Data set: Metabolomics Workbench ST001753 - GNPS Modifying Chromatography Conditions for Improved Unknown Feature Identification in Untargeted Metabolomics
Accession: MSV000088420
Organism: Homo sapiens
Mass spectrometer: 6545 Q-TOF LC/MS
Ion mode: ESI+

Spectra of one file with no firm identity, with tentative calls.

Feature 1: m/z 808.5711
m_z 60.082; i 1
m_z 86.096; i 2; id C5H12N+
m_z 104.107; i 1
m_z 184.072; i 52; id C5H15NO4P+
m_z 185.078; i 1
m_z 690.468; i 12; id C36H69NO9P+
m_z 691.474; i 1
m_z 772.539; i 4
m_z 790.559; i 12; id C42H81NO10P+ (H2O lost)
m_z 791.555; i 2
m_z 808.567; i 100; id C42H83NO11P+ (precursor)
Call: Ion C42H83NO11P+, likely [M+H]+ of C42H82NO11P; structure open. Estimated probability 0.75.
Possible structures for C42H82NO11P [M+H]+ (probability): CCCCCCCCCCCCCCCC(=O)OCC(COP(=O)([O-])OCC[N+](C)(C)C)OC(=O)CCCCCCCC1OOC(CCCCCCCC)O1: 0.44; other: 0.56

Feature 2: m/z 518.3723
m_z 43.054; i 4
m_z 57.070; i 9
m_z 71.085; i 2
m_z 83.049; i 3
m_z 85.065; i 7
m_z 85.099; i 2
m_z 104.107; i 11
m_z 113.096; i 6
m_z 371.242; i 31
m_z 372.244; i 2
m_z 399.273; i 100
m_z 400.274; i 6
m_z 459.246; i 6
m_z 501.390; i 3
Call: By mass alone: 113.096 C7H13O+, 104.107 C5H14NO+, 85.065 C5H9O+, 57.070 C4H9+.

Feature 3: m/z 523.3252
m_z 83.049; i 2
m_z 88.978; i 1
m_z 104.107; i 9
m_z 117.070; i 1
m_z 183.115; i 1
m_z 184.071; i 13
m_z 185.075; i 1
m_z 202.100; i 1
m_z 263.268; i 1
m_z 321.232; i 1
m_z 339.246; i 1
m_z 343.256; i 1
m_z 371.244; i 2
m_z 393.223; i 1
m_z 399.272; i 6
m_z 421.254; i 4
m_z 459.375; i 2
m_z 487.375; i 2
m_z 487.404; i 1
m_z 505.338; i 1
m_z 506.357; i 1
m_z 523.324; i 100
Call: By mass alone: 117.070 C9H9+, 104.107 C5H14NO+, 83.049 C5H7O+. Possible markers: 104.107 (choline).

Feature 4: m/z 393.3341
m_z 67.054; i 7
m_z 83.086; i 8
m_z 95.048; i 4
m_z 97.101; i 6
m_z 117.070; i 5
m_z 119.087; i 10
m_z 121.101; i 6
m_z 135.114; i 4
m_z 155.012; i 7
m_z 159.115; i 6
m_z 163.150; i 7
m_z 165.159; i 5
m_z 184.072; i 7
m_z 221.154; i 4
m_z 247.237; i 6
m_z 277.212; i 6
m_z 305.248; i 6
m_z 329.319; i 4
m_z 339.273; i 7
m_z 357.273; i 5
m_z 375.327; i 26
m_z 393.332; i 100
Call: Mass differences fit CH2O2 + H2O to 329.319. By mass alone: 121.101 C9H13+, 117.070 C9H9+, 97.101 C7H13+, 83.086 C6H11+, 67.054 C5H7+.

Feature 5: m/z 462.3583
m_z 57.070; i 24; id C4H9+
m_z 67.054; i 25; id C5H7+
m_z 81.070; i 22; id C6H9+
m_z 91.054; i 29; id C7H7+
m_z 93.070; i 40; id C7H9+
m_z 105.069; i 23; id C8H9+
m_z 107.086; i 45; id C8H11+
m_z 121.099; i 26
m_z 135.079; i 49; id C9H11O+
m_z 139.074; i 23
m_z 149.096; i 43; id C10H13O+
m_z 153.090; i 35; id C9H13O2+
m_z 161.132; i 50; id C12H17+
m_z 163.147; i 74; id C12H19+
m_z 167.106; i 36; id C10H15O2+
m_z 177.089; i 42
m_z 187.147; i 41; id C14H19+
m_z 205.159; i 100; id C14H21O+
m_z 221.152; i 37; id C14H21O2+
m_z 223.167; i 95
m_z 445.335; i 32
m_z 445.362; i 30
Call: Tentative composition C28H48NO4+. Estimated probability 0.88.

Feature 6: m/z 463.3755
m_z 57.070; i 19; id C4H9+
m_z 69.071; i 23; id C5H9+
m_z 97.101; i 17; id C7H13+
m_z 109.101; i 20; id C8H13+
m_z 137.061; i 23
m_z 139.075; i 38; id C8H11O2+
m_z 153.091; i 15; id C9H13O2+
m_z 163.146; i 28
m_z 167.070; i 16; id C9H11O3+
m_z 177.090; i 97; id C11H13O2+
m_z 179.069; i 14
m_z 181.085; i 14; id C10H13O3+
m_z 187.148; i 15; id C14H19+
m_z 223.168; i 16; id C14H23O2+
m_z 224.171; i 35
m_z 247.166; i 15
m_z 399.363; i 17; id C28H47O+ (CH2O2 + H2O lost)
m_z 403.354; i 51
m_z 417.373; i 22; id C28H49O2+ (CH2O2 lost)
m_z 427.354; i 21
m_z 445.366; i 100; id C29H49O3+ (H2O lost)
m_z 463.373; i 32; id C29H51O4+ (precursor)
Call: Ion C29H51O4+, likely [M+H]+ of C29H50O4; structure open. Estimated probability 0.81.
Possible structures for C29H50O4 [M+H]+ (probability): Alpha-Tocospiro A, CC(=O)C1(O)C(C)=C(C)C(=O)C12CCC(C)(CCCC(C)CCCC(C)CCCC(C)C)O2: 0.06; CC(=O)C12OC(C)(CCCC(C)CCCC(C)CCCC(C)C)CCC1(O)C(=O)C(C)=C2C: 0.05; CC1=C(C)C(=O)C2(CCC(C)(O)CCCC(C)CCCC(C)CCCC(C)C)OC2(C)C1=O: 0.03; other: 0.86

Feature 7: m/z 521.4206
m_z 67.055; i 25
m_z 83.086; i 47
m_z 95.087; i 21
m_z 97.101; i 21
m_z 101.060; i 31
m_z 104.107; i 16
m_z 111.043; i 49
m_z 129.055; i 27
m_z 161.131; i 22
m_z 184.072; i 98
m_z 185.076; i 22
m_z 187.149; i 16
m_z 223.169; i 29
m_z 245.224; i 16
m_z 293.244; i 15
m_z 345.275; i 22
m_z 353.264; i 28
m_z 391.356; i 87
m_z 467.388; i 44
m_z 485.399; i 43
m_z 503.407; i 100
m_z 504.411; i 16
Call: Mass differences fit 2 H2O to 485.399, 3 H2O to 467.388. By mass alone: 104.107 C5H14NO+, 101.060 C5H9O2+, 97.101 C7H13+, 83.086 C6H11+, 67.055 C5H7+. Possible markers: 104.107 (choline).

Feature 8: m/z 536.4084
m_z 86.097; i 3
m_z 104.107; i 100; id C5H14NO+
m_z 184.073; i 6; id C5H15NO4P+
m_z 405.298; i 2
m_z 465.367; i 2
m_z 501.393; i 3
m_z 536.406; i 85; id C28H59NO6P+ (precursor)
Call: Ion C28H59NO6P+, likely [M+H]+ of C28H58NO6P; structure open. Estimated probability 0.87.

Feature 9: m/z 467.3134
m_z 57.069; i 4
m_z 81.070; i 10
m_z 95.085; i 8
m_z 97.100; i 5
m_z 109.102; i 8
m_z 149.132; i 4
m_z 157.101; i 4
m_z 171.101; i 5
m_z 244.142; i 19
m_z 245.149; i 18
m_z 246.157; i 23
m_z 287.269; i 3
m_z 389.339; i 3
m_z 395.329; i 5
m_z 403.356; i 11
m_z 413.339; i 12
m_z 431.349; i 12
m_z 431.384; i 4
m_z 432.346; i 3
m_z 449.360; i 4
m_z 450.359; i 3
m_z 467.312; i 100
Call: By mass alone: 157.101 C12H13+, 149.132 C11H17+, 95.085 C7H11+, 81.070 C6H9+, 57.069 C4H9+.

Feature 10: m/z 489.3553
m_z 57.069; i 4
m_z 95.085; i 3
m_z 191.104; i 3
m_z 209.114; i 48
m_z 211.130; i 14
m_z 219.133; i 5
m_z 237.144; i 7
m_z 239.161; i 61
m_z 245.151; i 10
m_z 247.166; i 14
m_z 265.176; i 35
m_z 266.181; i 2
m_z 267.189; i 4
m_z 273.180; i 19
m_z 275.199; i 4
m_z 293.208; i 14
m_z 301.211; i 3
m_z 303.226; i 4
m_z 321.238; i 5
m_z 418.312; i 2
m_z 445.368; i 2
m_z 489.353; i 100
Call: By mass alone: 95.085 C7H11+, 57.069 C4H9+.

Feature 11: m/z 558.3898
m_z 86.096; i 16; id C5H12N+
m_z 104.107; i 76; id C5H14NO+
m_z 146.979; i 2
m_z 416.247; i 2
m_z 499.315; i 70; id C25H49NaO6P+ (C3H9N lost)
m_z 500.319; i 7
m_z 558.388; i 100; id C28H58NNaO6P+ (precursor)
Call: Ion C28H58NNaO6P+, likely [M+Na]+ of C28H58NO6P; structure open. Class: Glycerophospholipids. Estimated probability 0.99.

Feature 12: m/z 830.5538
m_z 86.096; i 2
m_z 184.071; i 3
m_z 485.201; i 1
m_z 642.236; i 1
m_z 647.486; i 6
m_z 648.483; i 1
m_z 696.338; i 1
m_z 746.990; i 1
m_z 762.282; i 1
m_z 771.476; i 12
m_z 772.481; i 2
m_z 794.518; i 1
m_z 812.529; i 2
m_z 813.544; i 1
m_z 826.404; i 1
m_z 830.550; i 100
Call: Mass differences fit C3H9N to 771.476. By mass alone: 86.096 C5H12N+.

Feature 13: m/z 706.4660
m_z 184.073; i 100; id C5H15NO4P+
m_z 706.464; i 82; id C36H69NO10P+ (precursor)
Call: Ion C36H69NO10P+, likely [M+H]+ of C36H68NO10P; structure open. Class: Glycerophospholipids. Estimated probability 0.77.

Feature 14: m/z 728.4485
m_z 69.033; i 1
m_z 71.073; i 1
m_z 86.097; i 4; id C5H12N+
m_z 104.106; i 1
m_z 146.980; i 1
m_z 184.071; i 2
m_z 211.168; i 1
m_z 267.155; i 1
m_z 289.141; i 1
m_z 478.320; i 1
m_z 503.771; i 1
m_z 545.381; i 8
m_z 669.372; i 25; id C33H59NaO10P+ (C3H9N lost)
m_z 670.375; i 2
m_z 728.446; i 100; id C36H68NNaO10P+ (precursor)
Call: Tentatively the lipid PC 28:2;O2 (C36H68NO10P, [M+Na]+). Estimated probability 0.51.

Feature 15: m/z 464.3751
m_z 81.070; i 21; id C6H9+
m_z 93.070; i 33; id C7H9+
m_z 95.085; i 29; id C7H11+
m_z 107.085; i 31; id C8H11+
m_z 109.101; i 26; id C8H13+
m_z 135.080; i 26; id C9H11O+
m_z 149.095; i 39; id C10H13O+
m_z 153.090; i 25; id C9H13O2+
m_z 163.147; i 65; id C12H19+
m_z 167.105; i 27; id C10H15O2+
m_z 177.089; i 33
m_z 178.093; i 28
m_z 181.121; i 19
m_z 187.147; i 44; id C14H19+
m_z 205.157; i 63
m_z 223.168; i 100; id C14H23O2+
m_z 393.318; i 22
m_z 411.323; i 54; id C28H43O2+ (2 H2O + NH3 lost)
m_z 429.335; i 30; id C28H45O3+ (H2O + NH3 lost)
m_z 446.371; i 25
m_z 447.346; i 25; id C28H47O4+ (NH3 lost)
m_z 464.375; i 21; id C28H50NO4+ (precursor)
Call: Ion C28H50NO4+, likely [M+NH4]+ of C28H46O4; structure open. Estimated probability 0.83.
